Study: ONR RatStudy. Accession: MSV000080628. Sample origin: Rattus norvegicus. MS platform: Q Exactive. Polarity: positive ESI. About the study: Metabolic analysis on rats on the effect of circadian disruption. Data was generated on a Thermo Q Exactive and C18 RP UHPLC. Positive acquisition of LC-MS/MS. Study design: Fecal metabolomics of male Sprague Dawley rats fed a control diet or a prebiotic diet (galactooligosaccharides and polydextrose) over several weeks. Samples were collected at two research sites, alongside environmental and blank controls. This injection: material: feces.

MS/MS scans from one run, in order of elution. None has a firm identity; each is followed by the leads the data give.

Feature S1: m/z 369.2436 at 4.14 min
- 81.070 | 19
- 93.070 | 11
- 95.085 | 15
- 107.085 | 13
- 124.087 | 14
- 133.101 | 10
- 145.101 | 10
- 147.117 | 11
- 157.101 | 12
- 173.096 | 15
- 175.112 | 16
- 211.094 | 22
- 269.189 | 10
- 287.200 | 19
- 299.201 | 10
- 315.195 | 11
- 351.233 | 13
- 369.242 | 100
Composition C24H33O3+; not identified further. May be an in-source fragment. (p = 1.00).
Peak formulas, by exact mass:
- 81.070 C6H9+
- 93.070 C7H9+
- 95.085 C7H11+
- 107.085 C8H11+
- 133.101 C10H13+
- 145.101 C11H13+
- 147.117 C11H15+
- 157.101 C12H13+
- 173.096 C12H13O+
- 175.112 C12H15O+
- 269.189 C19H25O+
- 287.200 C19H27O2+ (C5H6O lost)
- 299.201 C20H27O2+ (C4H6O lost)
- 315.195 C20H27O3+ (C4H6 lost)
- 351.233 C24H31O2+ (H2O lost)
- 369.242 precursor

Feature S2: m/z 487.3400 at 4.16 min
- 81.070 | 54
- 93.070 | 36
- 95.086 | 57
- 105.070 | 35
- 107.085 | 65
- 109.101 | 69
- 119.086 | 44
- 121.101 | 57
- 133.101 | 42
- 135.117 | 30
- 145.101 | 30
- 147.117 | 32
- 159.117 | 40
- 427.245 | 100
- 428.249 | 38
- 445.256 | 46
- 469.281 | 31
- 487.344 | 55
Composition C30H47O5+; not identified further. (p = 0.93).
Peak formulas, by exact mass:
- 81.070 C6H9+
- 93.070 C7H9+
- 95.086 C7H11+
- 105.070 C8H9+
- 107.085 C8H11+
- 109.101 C8H13+
- 119.086 C9H11+
- 133.101 C10H13+
- 135.117 C10H15+
- 145.101 C11H13+
- 147.117 C11H15+
- 159.117 C12H15+
- 487.344 precursor

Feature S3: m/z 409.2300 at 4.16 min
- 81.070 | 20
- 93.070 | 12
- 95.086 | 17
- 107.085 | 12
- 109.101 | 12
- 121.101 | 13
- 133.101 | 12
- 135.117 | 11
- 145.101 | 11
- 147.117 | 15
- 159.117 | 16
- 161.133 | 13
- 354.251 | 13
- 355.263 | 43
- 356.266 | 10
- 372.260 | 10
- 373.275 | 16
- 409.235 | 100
By mass alone: 161.133 C12H17+, 159.117 C12H15+, 147.117 C11H15+, 145.101 C11H13+, 135.117 C10H15+, 133.101 C10H13+, 109.101 C8H13+, 107.085 C8H11+, 95.086 C7H11+, 93.070 C7H9+, 81.070 C6H9+. No confident formula. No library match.

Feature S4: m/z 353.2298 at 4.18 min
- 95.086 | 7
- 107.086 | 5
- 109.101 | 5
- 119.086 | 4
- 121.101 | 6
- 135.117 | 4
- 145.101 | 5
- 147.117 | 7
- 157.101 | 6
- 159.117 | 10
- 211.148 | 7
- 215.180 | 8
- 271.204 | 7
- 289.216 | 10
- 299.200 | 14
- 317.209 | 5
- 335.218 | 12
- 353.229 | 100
Neutral losses: H2O to 335.218, 2 H2O to 317.209, 3 H2O to 299.200. By mass alone: 159.117 C12H15+, 157.101 C12H13+, 147.117 C11H15+, 145.101 C11H13+, 135.117 C10H15+, 119.086 C9H11+, 109.101 C8H13+, 107.086 C8H11+, 95.086 C7H11+. No confident formula. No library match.

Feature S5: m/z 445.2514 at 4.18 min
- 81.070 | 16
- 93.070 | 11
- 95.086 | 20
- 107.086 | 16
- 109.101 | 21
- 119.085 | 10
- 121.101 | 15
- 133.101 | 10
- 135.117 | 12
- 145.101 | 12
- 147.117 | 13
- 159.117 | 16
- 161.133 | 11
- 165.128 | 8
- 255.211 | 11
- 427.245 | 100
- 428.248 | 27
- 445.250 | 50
Ranked ion formulas (unconfirmed): C33H33O+ 0.64; C21H37N2O8+ 0.24. Assuming C33H33O+: assigned ions: 427.245 C33H31+, 165.128 C11H17O+, 161.133 C12H17+, 159.117 C12H15+, 147.117 C11H15+, 145.101 C11H13+, 135.117 C10H15+, 133.101 C10H13+, 119.085 C9H11+, 109.101 C8H13+, 107.086 C8H11+, 95.086 C7H11+, 93.070 C7H9+, 81.070 C6H9+. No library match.

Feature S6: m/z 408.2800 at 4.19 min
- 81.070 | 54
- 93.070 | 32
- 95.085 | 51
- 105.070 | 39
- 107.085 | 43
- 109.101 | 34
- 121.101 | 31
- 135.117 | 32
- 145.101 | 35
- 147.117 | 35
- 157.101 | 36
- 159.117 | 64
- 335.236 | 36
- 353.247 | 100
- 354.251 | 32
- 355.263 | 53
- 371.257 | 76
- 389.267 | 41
By mass alone: 159.117 C12H15+, 157.101 C12H13+, 147.117 C11H15+, 145.101 C11H13+, 135.117 C10H15+, 109.101 C8H13+, 107.085 C8H11+, 105.070 C8H9+, 95.085 C7H11+, 93.070 C7H9+, 81.070 C6H9+. No confident formula. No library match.

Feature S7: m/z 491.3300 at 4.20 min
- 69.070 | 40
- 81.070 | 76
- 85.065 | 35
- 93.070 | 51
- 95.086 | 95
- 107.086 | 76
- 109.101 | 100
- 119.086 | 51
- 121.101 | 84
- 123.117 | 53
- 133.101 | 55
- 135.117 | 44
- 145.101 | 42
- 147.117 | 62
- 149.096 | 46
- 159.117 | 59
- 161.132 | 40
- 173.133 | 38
By mass alone: 173.133 C13H17+, 161.132 C12H17+, 159.117 C12H15+, 147.117 C11H15+, 145.101 C11H13+, 135.117 C10H15+, 133.101 C10H13+, 123.117 C9H15+, 119.086 C9H11+, 109.101 C8H13+, 107.086 C8H11+, 95.086 C7H11+, 93.070 C7H9+, 81.070 C6H9+, 69.070 C5H9+. Ranked ion formulas (unconfirmed): C36H43O+ 0.39. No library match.

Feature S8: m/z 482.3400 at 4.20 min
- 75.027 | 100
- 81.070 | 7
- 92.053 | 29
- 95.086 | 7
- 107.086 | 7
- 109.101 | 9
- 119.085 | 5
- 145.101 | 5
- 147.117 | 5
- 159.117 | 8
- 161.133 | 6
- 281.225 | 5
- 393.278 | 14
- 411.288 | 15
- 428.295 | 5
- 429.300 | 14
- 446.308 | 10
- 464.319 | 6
By mass alone: 161.133 C12H17+, 159.117 C12H15+, 147.117 C11H15+, 119.085 C9H11+, 109.101 C8H13+, 107.086 C8H11+, 95.086 C7H11+, 81.070 C6H9+. No confident formula. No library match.

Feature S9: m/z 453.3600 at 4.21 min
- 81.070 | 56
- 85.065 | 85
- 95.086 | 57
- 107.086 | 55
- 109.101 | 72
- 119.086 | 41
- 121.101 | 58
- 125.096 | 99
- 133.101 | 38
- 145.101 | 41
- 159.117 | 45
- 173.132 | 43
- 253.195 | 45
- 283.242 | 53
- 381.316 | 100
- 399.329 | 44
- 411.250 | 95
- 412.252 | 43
Tentatively 5beta-Bufol, CC(CCCC(C)(O)CO)C1CCC2C3C(O)CC4CC(O)CCC4(C)C3CC(O)C12C or a related isomer (C27H48O5, [M+H]+). Class: Steroids and steroid derivatives. (p = 0.56).
Peak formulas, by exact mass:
- 81.070 C6H9+
- 85.065 C5H9O+
- 95.086 C7H11+
- 107.086 C8H11+
- 109.101 C8H13+
- 119.086 C9H11+
- 125.096 C8H13O+
- 133.101 C10H13+
- 145.101 C11H13+
- 159.117 C12H15+
- 173.132 C13H17+
- 381.316 C27H41O+ (H8O4 lost)

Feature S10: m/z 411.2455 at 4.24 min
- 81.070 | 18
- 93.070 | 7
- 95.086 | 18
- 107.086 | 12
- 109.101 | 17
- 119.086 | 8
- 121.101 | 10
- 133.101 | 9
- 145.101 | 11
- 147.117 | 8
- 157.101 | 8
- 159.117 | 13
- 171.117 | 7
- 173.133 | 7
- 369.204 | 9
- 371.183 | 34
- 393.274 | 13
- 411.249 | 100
By mass alone: 173.133 C13H17+, 171.117 C13H15+, 159.117 C12H15+, 157.101 C12H13+, 147.117 C11H15+, 145.101 C11H13+, 133.101 C10H13+, 119.086 C9H11+, 109.101 C8H13+, 107.086 C8H11+, 95.086 C7H11+, 93.070 C7H9+, 81.070 C6H9+. No confident formula. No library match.

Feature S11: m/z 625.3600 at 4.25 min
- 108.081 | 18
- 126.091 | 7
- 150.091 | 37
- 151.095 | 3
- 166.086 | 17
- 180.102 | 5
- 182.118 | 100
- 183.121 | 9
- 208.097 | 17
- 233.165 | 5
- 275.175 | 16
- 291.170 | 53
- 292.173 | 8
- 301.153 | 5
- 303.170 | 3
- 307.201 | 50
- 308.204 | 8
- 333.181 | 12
Best ion formula, uncertain: C34H49N4O7+. (p = 0.69).
Peak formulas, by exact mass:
- 108.081 C7H10N+
- 126.091 C7H12NO+
- 150.091 C9H12NO+
- 166.086 C9H12NO2+
- 180.102 C10H14NO2+
- 182.118 C10H16NO2+
- 208.097 C11H14NO3+
- 233.165 C14H21N2O+
- 275.175 C16H23N2O2+
- 291.170 C16H23N2O3+
- 301.153 C17H21N2O3+
- 307.201 C17H27N2O3+
- 333.181 C18H25N2O4+

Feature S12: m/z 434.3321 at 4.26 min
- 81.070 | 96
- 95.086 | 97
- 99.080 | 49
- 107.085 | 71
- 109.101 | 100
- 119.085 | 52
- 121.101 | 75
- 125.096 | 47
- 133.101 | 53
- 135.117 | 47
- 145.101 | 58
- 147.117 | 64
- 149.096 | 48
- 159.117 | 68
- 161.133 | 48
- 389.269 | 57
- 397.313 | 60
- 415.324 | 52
Best ion formula, uncertain: C27H45O4+. The selected precursor is its M+1 isotope peak. (p = 0.65)

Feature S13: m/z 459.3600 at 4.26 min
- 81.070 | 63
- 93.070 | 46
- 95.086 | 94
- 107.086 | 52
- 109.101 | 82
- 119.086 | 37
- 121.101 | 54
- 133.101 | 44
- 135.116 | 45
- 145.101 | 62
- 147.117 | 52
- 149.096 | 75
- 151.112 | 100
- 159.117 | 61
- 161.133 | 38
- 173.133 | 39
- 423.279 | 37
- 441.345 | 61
By mass alone: 173.133 C13H17+, 161.133 C12H17+, 159.117 C12H15+, 147.117 C11H15+, 145.101 C11H13+, 135.116 C10H15+, 133.101 C10H13+, 119.086 C9H11+, 109.101 C8H13+, 107.086 C8H11+, 95.086 C7H11+, 93.070 C7H9+, 81.070 C6H9+. Ranked ion formulas (unconfirmed): C33H47O+ 0.21; C28H47N2O3+ 0.14. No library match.

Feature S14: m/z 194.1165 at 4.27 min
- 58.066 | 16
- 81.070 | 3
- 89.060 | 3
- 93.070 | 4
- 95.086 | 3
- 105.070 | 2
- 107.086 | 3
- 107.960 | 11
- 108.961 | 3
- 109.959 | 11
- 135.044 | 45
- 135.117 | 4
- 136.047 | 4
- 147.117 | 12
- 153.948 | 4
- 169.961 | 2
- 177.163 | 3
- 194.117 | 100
Best ion formula, uncertain: C11H16NO2+. (p = 0.88).
Peak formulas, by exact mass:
- 58.066 C3H8N+
- 81.070 C6H9+
- 93.070 C7H9+
- 95.086 C7H11+ (C4H5NO2 lost)
- 105.070 C8H9+ (C3H7NO2 lost)
- 107.086 C8H11+ (C3H5NO2 lost)
- 135.044 C8H7O2+ (C3H9N lost)
- 135.117 C10H15+ (CHNO2 lost)
- 194.117 precursor

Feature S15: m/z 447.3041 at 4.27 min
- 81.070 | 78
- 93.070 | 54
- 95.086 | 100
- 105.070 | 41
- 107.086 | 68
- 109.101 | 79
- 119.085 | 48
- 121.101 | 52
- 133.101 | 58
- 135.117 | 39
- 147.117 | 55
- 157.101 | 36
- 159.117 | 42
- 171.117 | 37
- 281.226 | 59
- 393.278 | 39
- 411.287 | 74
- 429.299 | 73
By mass alone: 171.117 C13H15+, 159.117 C12H15+, 157.101 C12H13+, 147.117 C11H15+, 135.117 C10H15+, 133.101 C10H13+, 119.085 C9H11+, 109.101 C8H13+, 107.086 C8H11+, 105.070 C8H9+, 95.086 C7H11+, 93.070 C7H9+, 81.070 C6H9+. No confident formula. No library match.

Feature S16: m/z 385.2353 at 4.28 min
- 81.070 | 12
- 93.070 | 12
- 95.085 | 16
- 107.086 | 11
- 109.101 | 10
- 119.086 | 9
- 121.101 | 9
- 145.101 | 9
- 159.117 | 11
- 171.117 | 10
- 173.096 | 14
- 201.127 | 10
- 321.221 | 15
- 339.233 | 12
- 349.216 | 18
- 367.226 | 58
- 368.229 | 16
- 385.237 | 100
Best ion formula, uncertain: C22H34NaO4+. Another ion of the same compound would help confirm this. (p = 0.83).
Peak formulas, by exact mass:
- 81.070 C6H9+
- 93.070 C7H9+
- 95.085 C7H11+
- 107.086 C8H11+
- 109.101 C8H13+
- 119.086 C9H11+
- 145.101 C11H13+
- 159.117 C12H15+
- 171.117 C13H15+
- 173.096 C12H13O+
- 201.127 C14H17O+
- 321.221 C21H30NaO+ (CH2O2 + H2O lost)
- 367.226 C22H32NaO3+ (H2O lost)
- 385.237 precursor

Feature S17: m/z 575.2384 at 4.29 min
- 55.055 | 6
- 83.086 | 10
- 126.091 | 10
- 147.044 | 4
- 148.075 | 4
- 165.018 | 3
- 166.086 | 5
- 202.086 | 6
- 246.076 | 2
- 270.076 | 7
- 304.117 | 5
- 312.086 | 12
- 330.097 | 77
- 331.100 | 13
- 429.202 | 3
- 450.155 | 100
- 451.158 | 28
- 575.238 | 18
By mass alone: 83.086 C6H11+, 55.055 C4H7+. No confident formula. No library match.

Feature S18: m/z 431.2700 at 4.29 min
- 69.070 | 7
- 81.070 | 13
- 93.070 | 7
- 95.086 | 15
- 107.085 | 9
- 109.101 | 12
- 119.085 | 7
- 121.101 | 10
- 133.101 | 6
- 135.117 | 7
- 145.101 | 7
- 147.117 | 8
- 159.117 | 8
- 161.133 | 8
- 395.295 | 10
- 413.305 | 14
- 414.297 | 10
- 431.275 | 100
Neutral losses: HCl to 395.295. By mass alone: 161.133 C12H17+, 159.117 C12H15+, 147.117 C11H15+, 145.101 C11H13+, 135.117 C10H15+, 133.101 C10H13+, 119.085 C9H11+, 109.101 C8H13+, 107.085 C8H11+, 95.086 C7H11+, 93.070 C7H9+, 81.070 C6H9+, 69.070 C5H9+. No confident formula. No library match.

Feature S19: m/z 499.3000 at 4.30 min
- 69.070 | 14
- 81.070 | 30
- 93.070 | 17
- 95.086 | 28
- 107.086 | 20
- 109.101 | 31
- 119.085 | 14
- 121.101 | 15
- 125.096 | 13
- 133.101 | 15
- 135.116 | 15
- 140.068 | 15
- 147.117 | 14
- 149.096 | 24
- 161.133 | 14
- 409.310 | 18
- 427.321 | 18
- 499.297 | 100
By mass alone: 161.133 C12H17+, 147.117 C11H15+, 135.116 C10H15+, 133.101 C10H13+, 119.085 C9H11+, 109.101 C8H13+, 107.086 C8H11+, 95.086 C7H11+, 93.070 C7H9+, 81.070 C6H9+, 69.070 C5H9+. No confident formula. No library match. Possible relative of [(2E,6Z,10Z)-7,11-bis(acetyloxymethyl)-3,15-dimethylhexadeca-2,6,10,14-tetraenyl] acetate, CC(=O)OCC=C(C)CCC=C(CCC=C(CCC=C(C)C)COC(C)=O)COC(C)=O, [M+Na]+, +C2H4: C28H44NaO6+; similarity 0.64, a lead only.

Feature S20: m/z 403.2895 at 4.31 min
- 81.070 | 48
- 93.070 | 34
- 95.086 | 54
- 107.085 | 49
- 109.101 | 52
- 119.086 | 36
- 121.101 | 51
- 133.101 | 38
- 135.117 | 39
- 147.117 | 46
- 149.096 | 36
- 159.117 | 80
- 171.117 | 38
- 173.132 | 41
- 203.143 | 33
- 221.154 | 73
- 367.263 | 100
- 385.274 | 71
By mass alone: 173.132 C13H17+, 171.117 C13H15+, 159.117 C12H15+, 147.117 C11H15+, 135.117 C10H15+, 133.101 C10H13+, 119.086 C9H11+, 109.101 C8H13+, 107.085 C8H11+, 95.086 C7H11+, 93.070 C7H9+, 81.070 C6H9+. No confident formula. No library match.

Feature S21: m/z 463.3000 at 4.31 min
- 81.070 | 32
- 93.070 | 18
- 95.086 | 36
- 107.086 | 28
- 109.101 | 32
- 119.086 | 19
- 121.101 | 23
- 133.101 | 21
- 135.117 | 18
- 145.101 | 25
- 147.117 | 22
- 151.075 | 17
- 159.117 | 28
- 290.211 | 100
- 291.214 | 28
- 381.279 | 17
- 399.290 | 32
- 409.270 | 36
Neutral losses: 3 H2O to 409.270. By mass alone: 159.117 C12H15+, 147.117 C11H15+, 145.101 C11H13+, 135.117 C10H15+, 133.101 C10H13+, 119.086 C9H11+, 109.101 C8H13+, 107.086 C8H11+, 95.086 C7H11+, 93.070 C7H9+, 81.070 C6H9+. No confident formula. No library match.

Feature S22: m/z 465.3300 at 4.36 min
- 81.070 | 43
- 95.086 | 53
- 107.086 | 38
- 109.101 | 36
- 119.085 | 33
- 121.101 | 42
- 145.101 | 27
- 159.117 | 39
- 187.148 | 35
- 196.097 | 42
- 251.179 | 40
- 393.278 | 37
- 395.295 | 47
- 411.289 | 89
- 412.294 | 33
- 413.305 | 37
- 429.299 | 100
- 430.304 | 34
By mass alone: 159.117 C12H15+, 145.101 C11H13+, 119.085 C9H11+, 109.101 C8H13+, 107.086 C8H11+, 95.086 C7H11+, 81.070 C6H9+. No confident formula. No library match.

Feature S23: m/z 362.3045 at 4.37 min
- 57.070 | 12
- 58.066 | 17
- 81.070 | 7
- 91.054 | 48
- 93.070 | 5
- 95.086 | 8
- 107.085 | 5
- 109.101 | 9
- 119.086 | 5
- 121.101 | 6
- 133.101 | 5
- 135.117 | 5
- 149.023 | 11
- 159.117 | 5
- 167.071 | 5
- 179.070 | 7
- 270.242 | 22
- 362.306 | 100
[M]+ of C23H40NO2; probably C[N+](C)(CCCCCCCCCCCCCC(=O)O)Cc1ccccc1 or a near isomer. (p = 0.74).
Peak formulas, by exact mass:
- 57.070 C4H9+
- 58.066 C3H8N+
- 81.070 C6H9+
- 91.054 C7H7+
- 93.070 C7H9+
- 95.086 C7H11+
- 107.085 C8H11+
- 109.101 C8H13+
- 119.086 C9H11+
- 133.101 C10H13+
- 135.117 C10H15+
- 159.117 C12H15+
- 270.242 C16H32NO2+ (C7H8 lost)
- 362.306 precursor
Chance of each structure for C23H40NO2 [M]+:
- C[N+](C)(CCCCCCCCCCCCCC(=O)O)Cc1ccccc1, p=0.74
- none of these, p=0.26

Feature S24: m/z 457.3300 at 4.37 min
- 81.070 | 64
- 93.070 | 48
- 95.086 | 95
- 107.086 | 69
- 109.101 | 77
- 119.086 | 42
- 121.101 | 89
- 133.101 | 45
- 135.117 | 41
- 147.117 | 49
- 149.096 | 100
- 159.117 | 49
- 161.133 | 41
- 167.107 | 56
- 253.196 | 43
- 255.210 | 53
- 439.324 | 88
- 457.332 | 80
By mass alone: 161.133 C12H17+, 159.117 C12H15+, 147.117 C11H15+, 135.117 C10H15+, 133.101 C10H13+, 119.086 C9H11+, 109.101 C8H13+, 107.086 C8H11+, 95.086 C7H11+, 93.070 C7H9+, 81.070 C6H9+. No confident formula. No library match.

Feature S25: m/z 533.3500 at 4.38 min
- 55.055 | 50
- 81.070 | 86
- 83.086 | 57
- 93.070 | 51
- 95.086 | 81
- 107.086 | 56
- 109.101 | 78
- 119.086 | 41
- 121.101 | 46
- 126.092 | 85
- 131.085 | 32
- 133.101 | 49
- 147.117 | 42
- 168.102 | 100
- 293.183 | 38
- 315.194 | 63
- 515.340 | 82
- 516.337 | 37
Neutral losses: H2O to 515.340. Ranked ion formulas (unconfirmed): C30H50N2O4P+ 0.52. Top candidate: [M+H]+ of C30H49N2O4P. Assuming C30H50N2O4P+: fragment formulas: 515.340 C30H48N2O3P+, 147.117 C11H15+, 133.101 C10H13+, 131.085 C10H11+, 126.092 C7H12NO+, 119.086 C9H11+, 109.101 C8H13+, 107.086 C8H11+, 95.086 C7H11+, 93.070 C7H9+, 83.086 C6H11+, 81.070 C6H9+, 55.055 C4H7+. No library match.
